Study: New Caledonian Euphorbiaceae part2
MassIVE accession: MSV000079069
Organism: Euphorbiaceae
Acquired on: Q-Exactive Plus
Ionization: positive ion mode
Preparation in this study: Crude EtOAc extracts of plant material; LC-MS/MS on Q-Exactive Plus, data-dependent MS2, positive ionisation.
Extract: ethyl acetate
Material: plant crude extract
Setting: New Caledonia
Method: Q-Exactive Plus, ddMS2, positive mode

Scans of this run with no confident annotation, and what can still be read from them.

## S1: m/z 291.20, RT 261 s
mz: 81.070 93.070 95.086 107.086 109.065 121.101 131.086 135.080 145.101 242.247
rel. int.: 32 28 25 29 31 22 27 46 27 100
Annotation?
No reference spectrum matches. No formula scored well. By mass alone: 81.070 C6H9+.

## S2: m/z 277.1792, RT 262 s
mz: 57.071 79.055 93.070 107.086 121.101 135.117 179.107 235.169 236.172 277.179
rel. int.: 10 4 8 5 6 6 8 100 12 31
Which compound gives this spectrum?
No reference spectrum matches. No formula scored well. By mass alone: 107.086 C8H11+, 93.070 C7H9+, 57.071 C4H9+.

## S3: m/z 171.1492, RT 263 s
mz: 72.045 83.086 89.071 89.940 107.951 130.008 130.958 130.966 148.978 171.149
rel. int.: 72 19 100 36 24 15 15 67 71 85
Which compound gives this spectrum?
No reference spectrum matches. No formula scored well. By mass alone: 89.071 C3H9N2O+, 83.086 C6H11+, 72.045 C3H6NO+.

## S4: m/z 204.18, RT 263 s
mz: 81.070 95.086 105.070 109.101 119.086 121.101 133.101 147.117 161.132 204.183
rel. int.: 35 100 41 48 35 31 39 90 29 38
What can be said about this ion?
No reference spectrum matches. No formula scored well.

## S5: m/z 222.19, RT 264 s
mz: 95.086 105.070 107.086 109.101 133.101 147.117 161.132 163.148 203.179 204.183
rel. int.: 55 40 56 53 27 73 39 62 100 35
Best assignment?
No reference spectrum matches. No formula scored well.

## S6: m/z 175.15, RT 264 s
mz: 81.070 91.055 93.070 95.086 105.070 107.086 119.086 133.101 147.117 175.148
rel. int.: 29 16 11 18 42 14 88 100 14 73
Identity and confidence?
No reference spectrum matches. No formula scored well. By mass alone: 119.086 C9H11+, 107.086 C8H11+, 105.070 C8H9+, 95.086 C7H11+, 93.070 C7H9+, 91.055 C7H7+, 81.070 C6H9+.

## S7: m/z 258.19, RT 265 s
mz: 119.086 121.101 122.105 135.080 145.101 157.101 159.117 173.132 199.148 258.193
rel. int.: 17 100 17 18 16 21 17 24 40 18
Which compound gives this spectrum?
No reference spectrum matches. No formula scored well.

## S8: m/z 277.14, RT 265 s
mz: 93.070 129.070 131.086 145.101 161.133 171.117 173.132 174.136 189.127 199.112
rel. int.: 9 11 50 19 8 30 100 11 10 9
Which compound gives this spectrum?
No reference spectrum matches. No formula scored well. By mass alone: 161.133 C12H17+, 93.070 C7H9+.

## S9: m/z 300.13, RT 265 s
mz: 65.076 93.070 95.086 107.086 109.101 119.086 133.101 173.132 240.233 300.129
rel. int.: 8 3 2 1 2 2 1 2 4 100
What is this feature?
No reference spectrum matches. No formula scored well. By mass alone: 95.086 C7H11+, 93.070 C7H9+.

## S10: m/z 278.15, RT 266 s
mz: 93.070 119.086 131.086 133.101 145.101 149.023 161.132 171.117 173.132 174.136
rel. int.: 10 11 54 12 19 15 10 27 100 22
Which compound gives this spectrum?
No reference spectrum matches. No formula scored well. By mass alone: 173.132 C13H17+, 171.117 C13H15+, 161.132 C12H17+, 131.086 C10H11+, 119.086 C9H11+, 93.070 C7H9+.

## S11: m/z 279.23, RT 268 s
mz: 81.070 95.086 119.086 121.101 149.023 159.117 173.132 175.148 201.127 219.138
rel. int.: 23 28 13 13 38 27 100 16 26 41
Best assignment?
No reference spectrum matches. No formula scored well. By mass alone: 119.086 C9H11+.

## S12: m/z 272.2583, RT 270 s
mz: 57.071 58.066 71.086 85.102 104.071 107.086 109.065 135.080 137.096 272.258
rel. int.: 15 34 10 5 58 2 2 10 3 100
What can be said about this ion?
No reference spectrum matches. No formula scored well. By mass alone: 104.071 C4H10NO2+, 85.102 C6H13+, 71.086 C5H11+.

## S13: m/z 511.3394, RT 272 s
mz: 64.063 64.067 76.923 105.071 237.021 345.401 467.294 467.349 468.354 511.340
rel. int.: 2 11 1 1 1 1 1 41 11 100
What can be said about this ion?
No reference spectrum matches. No formula scored well.

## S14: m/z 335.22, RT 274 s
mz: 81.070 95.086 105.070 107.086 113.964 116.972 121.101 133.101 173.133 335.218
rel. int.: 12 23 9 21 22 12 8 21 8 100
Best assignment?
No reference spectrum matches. No formula scored well. By mass alone: 107.086 C8H11+, 105.070 C8H9+, 95.086 C7H11+, 81.070 C6H9+.

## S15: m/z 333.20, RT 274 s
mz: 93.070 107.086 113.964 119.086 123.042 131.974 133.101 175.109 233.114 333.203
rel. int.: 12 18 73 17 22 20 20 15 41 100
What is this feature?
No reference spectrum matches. No formula scored well. By mass alone: 119.086 C9H11+, 107.086 C8H11+, 93.070 C7H9+.

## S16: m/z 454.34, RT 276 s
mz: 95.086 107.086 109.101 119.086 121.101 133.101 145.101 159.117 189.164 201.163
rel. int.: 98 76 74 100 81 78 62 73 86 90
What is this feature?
The ion is C30H45O3+. The selected precursor is its M+1 isotope peak.

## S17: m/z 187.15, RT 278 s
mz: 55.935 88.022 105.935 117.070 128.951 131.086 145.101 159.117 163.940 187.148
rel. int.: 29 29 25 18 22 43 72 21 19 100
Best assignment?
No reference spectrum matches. No formula scored well. By mass alone: 131.086 C10H11+, 117.070 C9H9+.

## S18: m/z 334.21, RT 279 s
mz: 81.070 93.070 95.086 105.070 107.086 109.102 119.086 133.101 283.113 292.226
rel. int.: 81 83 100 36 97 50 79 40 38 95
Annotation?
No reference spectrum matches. No formula scored well. By mass alone: 119.086 C9H11+, 109.102 C8H13+, 107.086 C8H11+, 105.070 C8H9+, 95.086 C7H11+, 93.070 C7H9+, 81.070 C6H9+.

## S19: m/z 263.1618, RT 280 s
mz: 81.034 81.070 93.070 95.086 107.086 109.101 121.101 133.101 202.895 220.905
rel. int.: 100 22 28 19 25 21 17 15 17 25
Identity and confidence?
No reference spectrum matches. No formula scored well. By mass alone: 109.101 C8H13+, 107.086 C8H11+, 95.086 C7H11+, 93.070 C7H9+, 81.070 C6H9+, 81.034 C5H5O+.

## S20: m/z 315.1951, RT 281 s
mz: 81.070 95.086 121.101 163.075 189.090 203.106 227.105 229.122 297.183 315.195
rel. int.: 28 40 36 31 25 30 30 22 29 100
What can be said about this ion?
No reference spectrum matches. No formula scored well. By mass alone: 95.086 C7H11+, 81.070 C6H9+.

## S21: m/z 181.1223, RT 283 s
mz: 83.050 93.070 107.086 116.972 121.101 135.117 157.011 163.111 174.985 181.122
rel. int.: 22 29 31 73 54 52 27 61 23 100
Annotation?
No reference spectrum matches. No formula scored well. By mass alone: 107.086 C8H11+, 93.070 C7H9+, 83.050 C5H7O+.

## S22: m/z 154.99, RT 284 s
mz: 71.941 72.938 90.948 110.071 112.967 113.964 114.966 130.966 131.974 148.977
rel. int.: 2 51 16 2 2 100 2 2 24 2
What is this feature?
Likely inorganic or metal-containing ion.

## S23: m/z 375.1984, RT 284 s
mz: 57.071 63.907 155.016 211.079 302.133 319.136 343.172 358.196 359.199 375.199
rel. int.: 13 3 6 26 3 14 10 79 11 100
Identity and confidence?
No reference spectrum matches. No formula scored well.

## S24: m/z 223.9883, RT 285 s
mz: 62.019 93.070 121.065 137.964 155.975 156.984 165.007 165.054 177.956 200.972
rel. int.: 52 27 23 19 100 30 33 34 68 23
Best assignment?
Likely inorganic or metal-containing ion.

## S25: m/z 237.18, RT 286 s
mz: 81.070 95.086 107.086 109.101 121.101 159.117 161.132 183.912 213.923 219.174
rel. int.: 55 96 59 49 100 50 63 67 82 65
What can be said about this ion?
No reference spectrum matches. No formula scored well.

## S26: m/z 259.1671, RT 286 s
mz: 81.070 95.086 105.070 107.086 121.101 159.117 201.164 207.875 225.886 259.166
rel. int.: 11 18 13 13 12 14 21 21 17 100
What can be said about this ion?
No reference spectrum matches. No formula scored well. By mass alone: 107.086 C8H11+, 105.070 C8H9+, 95.086 C7H11+, 81.070 C6H9+.

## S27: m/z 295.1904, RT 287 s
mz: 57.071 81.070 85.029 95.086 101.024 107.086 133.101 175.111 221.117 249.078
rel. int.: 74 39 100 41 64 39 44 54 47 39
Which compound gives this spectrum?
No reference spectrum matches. No formula scored well. By mass alone: 107.086 C8H11+, 101.024 C4H5O3+, 95.086 C7H11+, 85.029 C4H5O2+, 81.070 C6H9+.

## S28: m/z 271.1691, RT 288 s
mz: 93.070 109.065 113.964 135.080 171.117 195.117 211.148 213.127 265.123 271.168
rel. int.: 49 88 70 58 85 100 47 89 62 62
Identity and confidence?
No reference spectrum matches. No formula scored well. By mass alone: 171.117 C13H15+, 135.080 C9H11O+, 109.065 C7H9O+, 93.070 C7H9+.

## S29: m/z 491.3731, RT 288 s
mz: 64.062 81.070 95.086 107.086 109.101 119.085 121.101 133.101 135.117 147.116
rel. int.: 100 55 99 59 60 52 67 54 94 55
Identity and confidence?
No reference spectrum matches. No formula scored well. By mass alone: 119.085 C9H11+, 109.101 C8H13+, 107.086 C8H11+, 95.086 C7H11+, 81.070 C6H9+.

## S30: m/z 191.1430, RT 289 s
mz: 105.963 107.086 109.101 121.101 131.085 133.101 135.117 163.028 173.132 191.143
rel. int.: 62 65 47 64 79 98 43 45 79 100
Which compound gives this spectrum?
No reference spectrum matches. No formula scored well. By mass alone: 173.132 C13H17+, 131.085 C10H11+, 109.101 C8H13+, 107.086 C8H11+.
